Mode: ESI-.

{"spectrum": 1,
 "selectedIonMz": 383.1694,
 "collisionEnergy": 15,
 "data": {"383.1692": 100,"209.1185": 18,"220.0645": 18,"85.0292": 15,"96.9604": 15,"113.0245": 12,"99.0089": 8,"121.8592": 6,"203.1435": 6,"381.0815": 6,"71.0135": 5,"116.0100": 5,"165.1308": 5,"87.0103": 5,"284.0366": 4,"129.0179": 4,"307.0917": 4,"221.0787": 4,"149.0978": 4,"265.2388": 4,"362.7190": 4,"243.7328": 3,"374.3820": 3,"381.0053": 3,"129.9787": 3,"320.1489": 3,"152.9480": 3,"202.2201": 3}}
Tentative composition C19H27O8-. A better scan would help confirm this. tR 352 s.

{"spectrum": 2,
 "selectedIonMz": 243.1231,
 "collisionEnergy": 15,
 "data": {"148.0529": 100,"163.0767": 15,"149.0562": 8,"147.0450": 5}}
Composition C12H19O5-; not identified further. A better scan would help confirm this. tR 354 s.
Peak formulas, by exact mass: 163.0767 C10H11O2- loss of C2H8O3 | 147.0450 C9H7O2- loss of C3H12O3

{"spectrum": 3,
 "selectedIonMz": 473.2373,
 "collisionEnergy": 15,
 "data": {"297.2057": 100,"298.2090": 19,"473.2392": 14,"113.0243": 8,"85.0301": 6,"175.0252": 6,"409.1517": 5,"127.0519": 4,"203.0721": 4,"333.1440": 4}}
Tentative composition C23H37O10-. tR 357 s.
Peak formulas, by exact mass: 473.2392 precursor | 297.2057 C17H29O4- | 203.0721 C12H11O3- | 175.0252 C6H7O6- | 113.0243 C5H5O3- | 85.0301 C4H5O2-

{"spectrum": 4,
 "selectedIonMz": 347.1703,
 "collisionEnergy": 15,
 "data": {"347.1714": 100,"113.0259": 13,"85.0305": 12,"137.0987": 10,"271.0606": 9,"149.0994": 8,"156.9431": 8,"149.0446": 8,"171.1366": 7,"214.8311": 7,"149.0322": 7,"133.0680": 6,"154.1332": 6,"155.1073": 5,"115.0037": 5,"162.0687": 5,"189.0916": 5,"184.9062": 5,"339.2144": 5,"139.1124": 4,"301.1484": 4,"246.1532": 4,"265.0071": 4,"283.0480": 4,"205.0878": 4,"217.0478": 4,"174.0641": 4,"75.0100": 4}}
Tentative composition C16H27O8-. tR 358 s.

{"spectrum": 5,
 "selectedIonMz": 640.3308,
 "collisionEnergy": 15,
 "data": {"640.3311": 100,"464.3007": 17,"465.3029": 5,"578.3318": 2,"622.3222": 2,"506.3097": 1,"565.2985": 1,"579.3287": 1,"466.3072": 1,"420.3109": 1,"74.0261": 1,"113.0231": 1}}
Tentative composition C32H50NO12-. tR 360 s.
Peak formulas, by exact mass: 640.3311 precursor | 622.3222 C32H48NO11- loss of H2O | 578.3318 C31H48NO9- loss of CH2O3 | 565.2985 C30H45O10- loss of C2H5NO2 | 464.3007 C26H42NO6- | 420.3109 C25H42NO4- | 74.0261 C2H4NO2-

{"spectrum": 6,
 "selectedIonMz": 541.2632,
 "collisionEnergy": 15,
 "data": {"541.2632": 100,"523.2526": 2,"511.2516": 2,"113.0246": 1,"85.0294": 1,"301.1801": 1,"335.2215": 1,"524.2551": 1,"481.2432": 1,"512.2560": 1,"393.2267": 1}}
Tentative composition C27H41O11-. A better scan would help confirm this. tR 365 s.
Peak formulas, by exact mass: 541.2632 precursor | 523.2526 C27H39O10- loss of H2O | 511.2516 C26H39O10- loss of CH2O | 481.2432 C25H37O9- loss of C2H4O2 | 393.2267 C22H33O6- | 335.2215 C20H31O4- | 301.1801 C19H25O3- | 113.0246 C5H5O3- | 85.0294 C4H5O2-

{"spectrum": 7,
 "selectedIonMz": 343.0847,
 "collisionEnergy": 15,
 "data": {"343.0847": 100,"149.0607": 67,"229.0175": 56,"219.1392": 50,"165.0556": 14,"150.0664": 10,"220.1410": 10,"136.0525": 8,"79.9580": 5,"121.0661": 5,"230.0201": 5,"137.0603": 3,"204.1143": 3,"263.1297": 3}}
Tentatively gamma-CEHC sulfate, Cc1c(OS(=O)(=O)O)cc2c(c1C)OC(C)(CCC(=O)O)CC2 (C15H20O7S, [M-H]-). tR 366 s.
Chance of each structure for C15H20O7S [M-H]-: gamma-CEHC sulfate, Cc1c(OS(=O)(=O)O)cc2c(c1C)OC(C)(CCC(=O)O)CC2 0.53 | something else 0.47
Peak formulas, by exact mass: 343.0847 precursor | 263.1297 C15H19O4- loss of SO3 | 229.0175 C9H9O5S- | 219.1392 C14H19O2- | 165.0556 C9H9O3- | 149.0607 C9H9O2- | 137.0603 C8H9O2- | 121.0661 C8H9O-

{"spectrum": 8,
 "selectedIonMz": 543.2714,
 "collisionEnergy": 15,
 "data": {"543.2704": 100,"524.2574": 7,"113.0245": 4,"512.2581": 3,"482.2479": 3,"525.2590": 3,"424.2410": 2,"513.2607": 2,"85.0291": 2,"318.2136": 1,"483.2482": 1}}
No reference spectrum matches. Ranked ion formulas (unconfirmed): C27H44O9P- (score 0.77, explains 100%). Top candidate: [M-H]- of C27H45O9P. If C27H44O9P-: main product ions: 513.2607 C26H42O8P-, 483.2482 C25H40O7P-, 113.0245 C5H5O3-, 85.0291 C4H5O2-. Precursor loses CH2O to 513.2607, C2H4O2 to 483.2482. tR 366 s.

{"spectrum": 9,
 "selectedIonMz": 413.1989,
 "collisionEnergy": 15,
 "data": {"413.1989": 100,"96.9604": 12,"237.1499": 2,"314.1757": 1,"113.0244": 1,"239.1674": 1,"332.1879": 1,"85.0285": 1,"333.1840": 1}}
Tentative composition C21H31O8-. What was isolated is the M+2 isotope of that ion. tR 369 s.

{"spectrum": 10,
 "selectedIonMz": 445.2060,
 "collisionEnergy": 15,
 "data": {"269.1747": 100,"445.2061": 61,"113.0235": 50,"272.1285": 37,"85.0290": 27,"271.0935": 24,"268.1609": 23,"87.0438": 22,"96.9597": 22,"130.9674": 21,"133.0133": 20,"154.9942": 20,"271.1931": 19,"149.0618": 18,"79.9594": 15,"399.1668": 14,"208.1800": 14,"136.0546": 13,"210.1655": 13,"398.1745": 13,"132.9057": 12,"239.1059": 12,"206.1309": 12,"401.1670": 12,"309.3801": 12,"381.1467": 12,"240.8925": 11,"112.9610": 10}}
Tentative composition C21H33O10-. A better scan would help confirm this. tR 369 s.
Peak formulas, by exact mass: 445.2061 precursor | 399.1668 C19H27O9- loss of C2H6O | 271.1931 C15H27O4- | 269.1747 C15H25O4- | 239.1059 C16H15O2- | 149.0618 C9H9O2- | 133.0133 C4H5O5- | 113.0235 C5H5O3- | 87.0438 C4H7O2- | 85.0290 C4H5O2-

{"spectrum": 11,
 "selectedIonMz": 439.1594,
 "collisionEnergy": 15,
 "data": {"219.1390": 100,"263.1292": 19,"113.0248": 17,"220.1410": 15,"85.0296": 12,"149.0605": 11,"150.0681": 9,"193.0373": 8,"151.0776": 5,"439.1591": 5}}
Ion C21H27O10-, likely [M-H]- of C21H28O10; structure open. tR 370 s.
Chance of each structure for C21H28O10 [M-H]-: gamma-CEHC glucuronide, Cc1c(OC2OC(C(=O)O)C(O)C(O)C2O)cc2c(c1C)OC(C)(CCC(=O)O)CC2 0.23 | Cc1c(O)cc2c(c1C)OC(C)(CCC(=O)OC1OC(C(=O)O)C(O)C(O)C1O)CC2 (in silico) 0.05 | something else 0.72
Peak formulas, by exact mass: 439.1591 precursor | 263.1292 C15H19O4- | 219.1390 C14H19O2- | 193.0373 C6H9O7- | 151.0776 C9H11O2- | 149.0605 C9H9O2- | 113.0248 C5H5O3- | 85.0296 C4H5O2-

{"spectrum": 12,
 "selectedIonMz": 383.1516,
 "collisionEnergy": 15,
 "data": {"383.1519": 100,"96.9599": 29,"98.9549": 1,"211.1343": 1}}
Ion C19H27O6S-, likely [M-H]- of C19H28O6S; structure open. tR 374 s.
Chance of each structure for C19H28O6S [M-H]-: 3beta-sulfooxy-16alpha-hydroxy-androst-5-en-17-one, CC12CCC3C(CC=C4CC(OS(=O)(=O)O)CCC43C)C1CC(O)C2=O 0.25 | CC12CCC3C(C(O)C=C4CC(OS(=O)(=O)O)CCC43C)C1CCC2=O 0.09 | CC12CCC3C(CC=C4CC(O)(OS(=O)(=O)O)CCC43C)C1CCC2=O 0.05 | 11-ketoetiocholanolone sulfate, CC12CC(=O)C3C(CCC4CC(OS(=O)(=O)O)CCC43C)C1CCC2=O 0.05 | 19-hydroxy-17-oxoandrost-5-en-3-yl sulfuric acid, CC12CCC3C(CC=C4CC(OS(=O)(=O)O)CCC43CO)C1CCC2=O 0.04 | something else 0.52
Peak formulas, by exact mass: 383.1519 precursor | 211.1343 C12H19O3- | 96.9599 HO4S-

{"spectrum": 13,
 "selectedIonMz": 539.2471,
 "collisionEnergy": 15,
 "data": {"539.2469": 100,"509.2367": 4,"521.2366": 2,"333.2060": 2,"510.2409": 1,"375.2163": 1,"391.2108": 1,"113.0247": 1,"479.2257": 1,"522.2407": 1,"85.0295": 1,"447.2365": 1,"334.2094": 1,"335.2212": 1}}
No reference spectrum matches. Ranked ion formulas (unconfirmed): C34H35O6- (score 0.39, explains 95%); C22H39N2O13- (score 0.15, explains 100%). Precursor loses H2O to 521.2366, CH2O to 509.2367, C2H4O2 to 479.2257. tR 377 s.

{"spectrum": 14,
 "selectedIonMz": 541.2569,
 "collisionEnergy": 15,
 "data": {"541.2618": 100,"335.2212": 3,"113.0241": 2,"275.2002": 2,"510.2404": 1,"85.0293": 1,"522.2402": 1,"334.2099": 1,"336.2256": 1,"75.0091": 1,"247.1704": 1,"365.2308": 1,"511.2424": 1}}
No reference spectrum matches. No formula scored well. tR 378 s.

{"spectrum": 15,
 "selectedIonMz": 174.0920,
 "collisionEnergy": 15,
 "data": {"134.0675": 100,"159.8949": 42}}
Composition C11H12NO-; not identified further. A better scan would help confirm this. Much of the strong signal is not assigned to this ion. tR 383 s.

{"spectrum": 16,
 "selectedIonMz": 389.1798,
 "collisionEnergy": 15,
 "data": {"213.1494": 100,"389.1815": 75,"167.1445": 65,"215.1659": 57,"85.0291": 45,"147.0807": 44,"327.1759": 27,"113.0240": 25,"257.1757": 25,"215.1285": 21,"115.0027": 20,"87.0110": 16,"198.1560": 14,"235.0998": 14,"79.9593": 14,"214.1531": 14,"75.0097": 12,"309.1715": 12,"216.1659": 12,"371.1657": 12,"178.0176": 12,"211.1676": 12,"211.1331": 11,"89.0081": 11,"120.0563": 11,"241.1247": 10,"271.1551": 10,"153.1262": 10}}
Ion C18H29O9-, likely [M-H]- of C18H30O9; structure open. A better scan would help confirm this. tR 383 s.
Peak formulas, by exact mass: 389.1815 precursor | 309.1715 C17H25O5- loss of CH4O4 | 271.1551 C14H23O5- | 257.1757 C14H25O4- | 241.1247 C16H17O2- | 215.1659 C12H23O3- | 215.1285 C11H19O4- | 213.1494 C12H21O3- | 211.1331 C12H19O3- | 167.1445 C11H19O- | 147.0807 C10H11O- | 115.0027 C4H3O4- | 113.0240 C5H5O3- | 85.0291 C4H5O2- | 75.0097 C2H3O3-

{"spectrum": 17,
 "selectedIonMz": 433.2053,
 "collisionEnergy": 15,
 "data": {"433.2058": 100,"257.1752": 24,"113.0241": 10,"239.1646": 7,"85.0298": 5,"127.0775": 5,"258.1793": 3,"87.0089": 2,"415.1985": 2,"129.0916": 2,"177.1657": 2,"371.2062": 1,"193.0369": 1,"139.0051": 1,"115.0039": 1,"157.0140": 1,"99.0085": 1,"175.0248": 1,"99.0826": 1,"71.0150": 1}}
Ion C20H33O10-, likely [M-H]- of C20H34O10; structure open. A better scan would help confirm this. tR 386 s.
Peak formulas, by exact mass: 433.2058 precursor | 415.1985 C20H31O9- loss of H2O | 371.2062 C19H31O7- loss of CH2O3 | 257.1752 C14H25O4- | 239.1646 C14H23O3- | 193.0369 C6H9O7- | 177.1657 C13H21- | 175.0248 C6H7O6- | 157.0140 C6H5O5- | 129.0916 C7H13O2- | 127.0775 C7H11O2- | 115.0039 C4H3O4- | 113.0241 C5H5O3- | 99.0826 C6H11O- | 99.0085 C4H3O3- | 87.0089 C3H3O3- | 85.0298 C4H5O2- | 71.0150 C3H3O2-

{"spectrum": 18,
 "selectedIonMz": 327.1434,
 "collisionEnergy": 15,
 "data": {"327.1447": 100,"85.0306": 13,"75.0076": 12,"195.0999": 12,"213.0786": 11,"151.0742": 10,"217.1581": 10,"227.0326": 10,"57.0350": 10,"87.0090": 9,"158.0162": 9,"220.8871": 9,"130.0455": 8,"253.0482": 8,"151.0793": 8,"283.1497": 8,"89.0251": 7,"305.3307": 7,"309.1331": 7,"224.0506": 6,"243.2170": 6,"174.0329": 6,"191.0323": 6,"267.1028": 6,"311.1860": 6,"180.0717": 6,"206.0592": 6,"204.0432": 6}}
Tentative composition C16H23O7-. A better scan would help confirm this. tR 387 s.

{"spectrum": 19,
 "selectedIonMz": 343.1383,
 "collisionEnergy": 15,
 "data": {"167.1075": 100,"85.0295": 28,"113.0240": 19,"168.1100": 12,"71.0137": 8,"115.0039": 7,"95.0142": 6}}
Ion C16H23O8-, likely [M-H]- of C16H24O8; structure open. A better scan would help confirm this. tR 395 s.
Peak formulas, by exact mass: 167.1075 C10H15O2- | 115.0039 C4H3O4- | 113.0240 C5H5O3- | 95.0142 C5H3O2- | 85.0295 C4H5O2- | 71.0137 C3H3O2-

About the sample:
Mass spectrometer: Waters SYNAPT G2-S
